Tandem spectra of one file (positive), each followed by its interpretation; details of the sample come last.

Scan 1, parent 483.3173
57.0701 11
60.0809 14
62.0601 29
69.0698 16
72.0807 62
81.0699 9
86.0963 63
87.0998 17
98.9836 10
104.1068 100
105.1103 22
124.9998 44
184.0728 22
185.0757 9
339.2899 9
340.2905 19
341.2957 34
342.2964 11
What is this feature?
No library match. No formula scored well. By mass alone: 104.1068 C5H14NO+, 86.0963 C5H12N+, 81.0699 C6H9+, 72.0807 C4H10N+, 69.0698 C5H9+, 62.0601 C2H8NO+, 60.0809 C3H10N+, 57.0701 C4H9+. Often a marker: 104.1068 (choline); isomers are possible. RT = 7.7 min

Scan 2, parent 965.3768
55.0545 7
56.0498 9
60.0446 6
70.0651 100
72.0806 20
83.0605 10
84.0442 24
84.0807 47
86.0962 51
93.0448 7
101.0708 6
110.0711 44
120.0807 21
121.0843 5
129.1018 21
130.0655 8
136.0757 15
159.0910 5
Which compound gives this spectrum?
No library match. No formula scored well. By mass alone: 159.0910 C10H11N2+, 136.0757 C8H10NO+, 130.0655 C9H8N+, 129.1018 C6H13N2O+, 120.0807 C8H10N+, 110.0711 C5H8N3+, 101.0708 C4H9N2O+, 93.0448 C5H5N2+, 86.0962 C5H12N+, 84.0807 C5H10N+, 84.0442 C4H6NO+, 83.0605 C4H7N2+, 72.0806 C4H10N+, 70.0651 C4H8N+, 60.0446 C2H6NO+, 56.0498 C3H6N+, 55.0545 C4H7+. Often a marker: 120.0807 (phenylalanine immonium), 110.0711 (histidine immonium), 86.0962 (leucine or isoleucine immonium); isomers are possible. RT = 5.1 min

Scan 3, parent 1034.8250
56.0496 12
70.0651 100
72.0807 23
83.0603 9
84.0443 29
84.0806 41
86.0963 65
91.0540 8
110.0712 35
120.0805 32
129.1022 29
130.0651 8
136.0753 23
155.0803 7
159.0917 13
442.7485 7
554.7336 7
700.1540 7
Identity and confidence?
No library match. No formula scored well. By mass alone: 159.0917 C10H11N2+, 136.0753 C8H10NO+, 130.0651 C9H8N+, 129.1022 C6H13N2O+, 120.0805 C8H10N+, 110.0712 C5H8N3+, 91.0540 C7H7+, 86.0963 C5H12N+, 84.0806 C5H10N+, 84.0443 C4H6NO+, 83.0603 C4H7N2+, 72.0807 C4H10N+, 70.0651 C4H8N+, 56.0496 C3H6N+. Often a marker: 136.0753 (tyrosine immonium), 120.0805 (phenylalanine immonium), 110.0712 (histidine immonium); isomers are possible. RT = 5.1 min

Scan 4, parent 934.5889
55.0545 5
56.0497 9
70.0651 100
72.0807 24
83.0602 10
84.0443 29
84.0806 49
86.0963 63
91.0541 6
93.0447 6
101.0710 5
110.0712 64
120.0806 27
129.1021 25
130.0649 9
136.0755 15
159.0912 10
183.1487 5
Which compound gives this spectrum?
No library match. No formula scored well. By mass alone: 159.0912 C10H11N2+, 136.0755 C8H10NO+, 130.0649 C9H8N+, 129.1021 C6H13N2O+, 120.0806 C8H10N+, 110.0712 C5H8N3+, 101.0710 C4H9N2O+, 93.0447 C5H5N2+, 91.0541 C7H7+, 86.0963 C5H12N+, 84.0806 C5H10N+, 84.0443 C4H6NO+, 83.0602 C4H7N2+, 72.0807 C4H10N+, 70.0651 C4H8N+, 56.0497 C3H6N+, 55.0545 C4H7+. Often a marker: 120.0806 (phenylalanine immonium), 110.0712 (histidine immonium), 86.0963 (leucine or isoleucine immonium); isomers are possible. RT = 5.0 min

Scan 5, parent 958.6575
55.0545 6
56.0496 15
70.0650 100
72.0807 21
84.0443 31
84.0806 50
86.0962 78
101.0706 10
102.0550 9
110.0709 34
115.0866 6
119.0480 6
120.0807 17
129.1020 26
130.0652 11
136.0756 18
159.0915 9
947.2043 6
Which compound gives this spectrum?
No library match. No formula scored well. By mass alone: 159.0915 C10H11N2+, 136.0756 C8H10NO+, 130.0652 C9H8N+, 129.1020 C6H13N2O+, 120.0807 C8H10N+, 115.0866 C5H11N2O+, 110.0709 C5H8N3+, 102.0550 C4H8NO2+, 101.0706 C4H9N2O+, 86.0962 C5H12N+, 84.0806 C5H10N+, 84.0443 C4H6NO+, 72.0807 C4H10N+, 70.0650 C4H8N+, 56.0496 C3H6N+, 55.0545 C4H7+. Often a marker: 136.0756 (tyrosine immonium), 120.0807 (phenylalanine immonium), 110.0709 (histidine immonium); isomers are possible. RT = 5.1 min

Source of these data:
Sample origin: Mus musculus
Instrument: Q Exactive
Study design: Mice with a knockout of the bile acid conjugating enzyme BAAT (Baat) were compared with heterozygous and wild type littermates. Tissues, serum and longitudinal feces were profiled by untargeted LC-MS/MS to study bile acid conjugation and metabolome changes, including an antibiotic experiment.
Extract: 70% methanol
Genotype: wild type
Material: cecum
Data set: BAAT knockout mouse metabolome
Repository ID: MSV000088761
